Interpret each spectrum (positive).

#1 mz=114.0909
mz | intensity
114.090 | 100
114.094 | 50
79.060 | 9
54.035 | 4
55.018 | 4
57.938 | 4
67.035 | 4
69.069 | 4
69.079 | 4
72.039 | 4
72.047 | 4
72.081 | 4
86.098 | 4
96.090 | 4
Ion formula probably C6H12NO+. RT 0.1 min.

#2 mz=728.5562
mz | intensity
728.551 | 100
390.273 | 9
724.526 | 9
The ion is C41H79NO7P+. Class: Glycerophospholipids. This scan alone may not settle the call. (p = 0.92). RT 12.4 min.

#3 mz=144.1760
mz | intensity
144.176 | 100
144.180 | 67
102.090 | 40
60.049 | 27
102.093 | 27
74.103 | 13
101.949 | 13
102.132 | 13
Ion formula probably C9H22N+. RT 17.8 min.

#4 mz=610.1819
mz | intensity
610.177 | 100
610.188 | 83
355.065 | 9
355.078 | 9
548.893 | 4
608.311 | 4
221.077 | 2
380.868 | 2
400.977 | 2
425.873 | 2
Reads as siloxane background ion. This scan alone may not settle the call. (p = 0.93). RT 18.0 min.

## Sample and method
Organism or sample type: Homo sapiens
Preparation in this study: Plasma lipid extraction; UPLC (ACQUITY H-Class) coupled to TripleTOF 5600 mass spectrometer.
Clinical group: cervical cancer
Material: plasma
Dataset: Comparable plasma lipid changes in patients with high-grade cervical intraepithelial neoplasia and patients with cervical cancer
Tags: Cervical cancer, Lipid metabolism
